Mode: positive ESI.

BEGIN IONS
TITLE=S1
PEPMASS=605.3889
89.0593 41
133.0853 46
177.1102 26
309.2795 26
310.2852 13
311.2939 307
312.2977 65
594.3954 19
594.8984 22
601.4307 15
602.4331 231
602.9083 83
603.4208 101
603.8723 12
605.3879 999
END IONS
Fragments with one fitting formula: 89.0593 C4H9O2+. RT 7.7 min.

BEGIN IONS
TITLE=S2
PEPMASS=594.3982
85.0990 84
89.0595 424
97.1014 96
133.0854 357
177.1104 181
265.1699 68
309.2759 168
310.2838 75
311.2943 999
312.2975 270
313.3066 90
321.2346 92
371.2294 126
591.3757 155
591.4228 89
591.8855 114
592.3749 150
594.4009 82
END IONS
Fragments with one fitting formula: 97.1014 C7H13+, 89.0595 C4H9O2+. RT 7.7 min.

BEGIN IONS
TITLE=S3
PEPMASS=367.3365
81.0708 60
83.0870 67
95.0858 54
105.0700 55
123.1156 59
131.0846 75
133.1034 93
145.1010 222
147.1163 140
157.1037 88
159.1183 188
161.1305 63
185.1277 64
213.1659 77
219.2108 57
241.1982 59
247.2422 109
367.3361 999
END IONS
Composition C27H43+; not identified further. RT 7.8 min.

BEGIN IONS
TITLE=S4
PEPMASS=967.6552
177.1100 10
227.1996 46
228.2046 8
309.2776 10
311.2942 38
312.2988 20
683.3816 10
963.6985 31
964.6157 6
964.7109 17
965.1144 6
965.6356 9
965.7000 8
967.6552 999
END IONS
Tentative composition C48H96NaO17+. This ion alone may not settle the call. RT 7.8 min.

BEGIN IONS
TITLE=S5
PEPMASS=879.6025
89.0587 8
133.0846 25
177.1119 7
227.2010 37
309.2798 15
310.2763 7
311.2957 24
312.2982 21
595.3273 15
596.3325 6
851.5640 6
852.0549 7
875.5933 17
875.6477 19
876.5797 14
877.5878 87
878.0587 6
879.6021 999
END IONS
Tentative composition C44H88NaO15+. This ion alone may not settle the call. RT 7.8 min.

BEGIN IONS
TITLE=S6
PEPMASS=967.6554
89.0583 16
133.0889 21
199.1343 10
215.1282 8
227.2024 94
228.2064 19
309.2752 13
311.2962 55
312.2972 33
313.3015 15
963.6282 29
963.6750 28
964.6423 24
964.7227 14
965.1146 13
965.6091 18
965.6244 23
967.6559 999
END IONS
Tentative composition C48H96NaO17+. This ion alone may not settle the call. RT 7.8 min.

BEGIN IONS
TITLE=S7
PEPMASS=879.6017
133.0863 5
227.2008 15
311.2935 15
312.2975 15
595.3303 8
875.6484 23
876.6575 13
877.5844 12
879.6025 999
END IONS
Tentative composition C44H88NaO15+. This ion alone may not settle the call. RT 7.8 min.

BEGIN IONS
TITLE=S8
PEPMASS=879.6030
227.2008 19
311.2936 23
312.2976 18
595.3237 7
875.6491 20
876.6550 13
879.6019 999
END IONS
Tentative composition C44H88NaO15+. This ion alone may not settle the call. RT 7.8 min.

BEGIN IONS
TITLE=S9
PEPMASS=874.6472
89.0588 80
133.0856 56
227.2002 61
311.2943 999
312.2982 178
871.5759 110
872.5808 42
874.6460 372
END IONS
Tentative composition C44H92NO15+. RT 7.8 min.
Structure candidates for C44H88O15 [M+NH4]+, most likely first: CCCCCCCCCCCCCCCCCC(=O)OCCOCCOCCOCCOCCOCCOCCOCCOCCOCCOCCOCCOCCO (in silico): 0.19 | not listed: 0.81
Peaks: 874.6460 precursor | 311.2943 C20H39O2+ | 227.2002 C14H27O2+ | 89.0588 C4H9O2+

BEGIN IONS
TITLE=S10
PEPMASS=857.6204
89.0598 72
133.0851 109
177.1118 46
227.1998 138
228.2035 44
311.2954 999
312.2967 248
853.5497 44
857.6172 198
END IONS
Tentative composition C44H89O15+. A better scan would help confirm this. RT 7.8 min.

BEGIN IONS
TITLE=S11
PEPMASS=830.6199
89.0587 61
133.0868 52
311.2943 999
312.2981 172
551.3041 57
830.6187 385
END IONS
[M+NH4]+ of C42H84O14; a weak lead is CCCCCCCCCCCCCCCCCC(=O)OCCOCCOCCOCCOCCOCCOCCOCCOCCOCCOCCOCCO or something close to it. A better scan would help confirm this. RT 7.8 min.
Structure candidates for C42H84O14 [M+NH4]+, most likely first: CCCCCCCCCCCCCCCCCC(=O)OCCOCCOCCOCCOCCOCCOCCOCCOCCOCCOCCOCCO: 0.62 | not listed: 0.38
Peaks: 830.6187 precursor | 311.2943 C20H39O2+ | 89.0587 C4H9O2+

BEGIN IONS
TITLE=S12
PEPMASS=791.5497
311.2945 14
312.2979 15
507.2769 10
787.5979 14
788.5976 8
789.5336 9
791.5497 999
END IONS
Composition C40H80NaO13+; not identified further. This ion alone may not settle the call. RT 7.9 min.

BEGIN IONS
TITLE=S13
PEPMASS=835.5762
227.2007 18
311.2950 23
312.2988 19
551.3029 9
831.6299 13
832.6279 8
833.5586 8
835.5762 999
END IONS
C42H84NaO14+; most likely C42H84O14 as [M+Na]+. No structure assigned. This ion alone may not settle the call. RT 7.9 min.
Peaks: 835.5762 precursor | 551.3029 C24H48NaO12+ | 311.2950 C20H39O2+ | 227.2007 C14H27O2+

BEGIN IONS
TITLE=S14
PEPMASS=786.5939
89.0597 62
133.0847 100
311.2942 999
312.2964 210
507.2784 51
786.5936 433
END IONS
[M+NH4]+ of C40H80O13; a weak lead is CCCCCCCCCCCCCCCCCC(=O)OCCOCCOCCOCCOCCOCCOCCOCCOCCOCCOCCO or something close to it. RT 7.9 min.
Structure candidates for C40H80O13 [M+NH4]+, most likely first: CCCCCCCCCCCCCCCCCC(=O)OCCOCCOCCOCCOCCOCCOCCOCCOCCOCCOCCO: 0.67 | not listed: 0.33
Peaks: 786.5936 precursor | 311.2942 C20H39O2+ | 89.0597 C4H9O2+

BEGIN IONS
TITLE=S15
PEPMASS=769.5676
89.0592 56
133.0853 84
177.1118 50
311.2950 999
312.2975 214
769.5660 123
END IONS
[M+H]+ of C40H80O13; a weak lead is CCCCCCCCCCCCCCCCCC(=O)OCCOCCOCCOCCOCCOCCOCCOCCOCCOCCOCCO or something close to it. RT 7.9 min.
Structure candidates for C40H80O13 [M+H]+, most likely first: CCCCCCCCCCCCCCCCCC(=O)OCCOCCOCCOCCOCCOCCOCCOCCOCCOCCOCCO: 0.67 | not listed: 0.33
Peaks: 311.2950 C20H39O2+ | 89.0592 C4H9O2+

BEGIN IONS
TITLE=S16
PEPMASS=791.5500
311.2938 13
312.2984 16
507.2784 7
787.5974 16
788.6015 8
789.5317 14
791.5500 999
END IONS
Composition C40H80NaO13+; not identified further. This ion alone may not settle the call. RT 7.9 min.

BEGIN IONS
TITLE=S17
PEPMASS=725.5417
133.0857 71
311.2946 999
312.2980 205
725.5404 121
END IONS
[M+H]+ of C38H76O12; a weak lead is CCCCCCCCCCCCCCCCCC(=O)OCCOCCOCCOCCOCCOCCOCCOCCOCCOCCO or something close to it. RT 7.9 min.
Structure candidates for C38H76O12 [M+H]+, most likely first: CCCCCCCCCCCCCCCCCC(=O)OCCOCCOCCOCCOCCOCCOCCOCCOCCOCCO: 0.58 | not listed: 0.42
Peaks: 725.5404 precursor | 311.2946 C20H39O2+

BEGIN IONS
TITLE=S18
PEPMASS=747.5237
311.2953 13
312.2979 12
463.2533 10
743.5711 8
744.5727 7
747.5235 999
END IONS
Tentative composition C38H76NaO12+. RT 7.9 min.

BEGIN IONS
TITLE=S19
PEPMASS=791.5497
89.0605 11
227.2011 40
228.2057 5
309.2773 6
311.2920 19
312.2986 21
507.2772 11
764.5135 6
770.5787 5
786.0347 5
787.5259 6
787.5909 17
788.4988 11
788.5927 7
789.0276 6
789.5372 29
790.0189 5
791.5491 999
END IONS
Tentative composition C40H80NaO13+. This ion alone may not settle the call. RT 7.9 min.

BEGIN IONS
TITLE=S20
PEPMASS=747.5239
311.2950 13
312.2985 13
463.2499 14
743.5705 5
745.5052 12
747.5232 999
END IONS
[M+Na]+ of C38H76O12; a weak lead is CCCCCCCCCCCCCCCCCC(=O)OCCOCCOCCOCCOCCOCCOCCOCCOCCOCCO or something close to it. RT 7.9 min.

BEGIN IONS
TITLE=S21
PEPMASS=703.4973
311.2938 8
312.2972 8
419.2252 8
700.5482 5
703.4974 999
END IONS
[M+Na]+ of C36H72O11; a weak lead is CCCCCCCCCCCCCCCCCC(=O)OCCOCCOCCOCCOCCOCCOCCOCCOCCO or something close to it. RT 7.9 min.
Structure candidates for C36H72O11 [M+Na]+, most likely first: CCCCCCCCCCCCCCCCCC(=O)OCCOCCOCCOCCOCCOCCOCCOCCOCCO: 0.51 | not listed: 0.49
Peaks: 703.4974 precursor | 419.2252 C18H36NaO9+ | 311.2938 C20H39O2+

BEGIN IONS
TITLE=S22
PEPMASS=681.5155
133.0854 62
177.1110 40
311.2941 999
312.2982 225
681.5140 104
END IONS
[M+H]+ of C36H72O11; a weak lead is CCCCCCCCCCCCCCCCCC(=O)OCCOCCOCCOCCOCCOCCOCCOCCOCCO or something close to it. RT 7.9 min.
Structure candidates for C36H72O11 [M+H]+, most likely first: CCCCCCCCCCCCCCCCCC(=O)OCCOCCOCCOCCOCCOCCOCCOCCOCCO: 0.68 | not listed: 0.32
Peaks: 681.5140 precursor | 311.2941 C20H39O2+

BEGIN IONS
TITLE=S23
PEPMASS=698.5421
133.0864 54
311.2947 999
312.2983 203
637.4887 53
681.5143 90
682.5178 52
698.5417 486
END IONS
[M+NH4]+ of C36H72O11; probably CCCCCCCCCCCCCCCCCC(=O)OCCOCCOCCOCCOCCOCCOCCOCCOCCO or a near isomer. RT 7.9 min.
Structure candidates for C36H72O11 [M+NH4]+, most likely first: CCCCCCCCCCCCCCCCCC(=O)OCCOCCOCCOCCOCCOCCOCCOCCOCCO: 0.70 | not listed: 0.30
Peaks: 698.5417 precursor | 681.5143 C36H73O11+ (loss of NH3) | 637.4887 C34H69O10+ (loss of C2H7NO) | 311.2947 C20H39O2+

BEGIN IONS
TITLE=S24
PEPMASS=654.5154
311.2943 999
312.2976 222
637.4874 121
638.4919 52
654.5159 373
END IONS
[M+NH4]+ of C34H68O10; probably CCCCCCCCCCCCCCCCCC(=O)OCCOCCOCCOCCOCCOCCOCCOCCO or a near isomer. RT 7.9 min.
Structure candidates for C34H68O10 [M+NH4]+, most likely first: CCCCCCCCCCCCCCCCCC(=O)OCCOCCOCCOCCOCCOCCOCCOCCO: 0.73 | not listed: 0.27
Peaks: 654.5159 precursor | 637.4874 C34H69O10+ (loss of NH3) | 311.2943 C20H39O2+

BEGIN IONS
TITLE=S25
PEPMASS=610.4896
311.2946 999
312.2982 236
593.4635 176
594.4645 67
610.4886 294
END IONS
[M+NH4]+ of C32H64O9; a weak lead is CCCCCCCCCCCCCCCCCC(=O)OCCOCCOCCOCCOCCOCCOCCO or something close to it. RT 8.0 min.
Structure candidates for C32H64O9 [M+NH4]+, most likely first: CCCCCCCCCCCCCCCCCC(=O)OCCOCCOCCOCCOCCOCCOCCO: 0.58 | not listed: 0.42
Peaks: 610.4886 precursor | 593.4635 C32H65O9+ (loss of NH3) | 311.2946 C20H39O2+
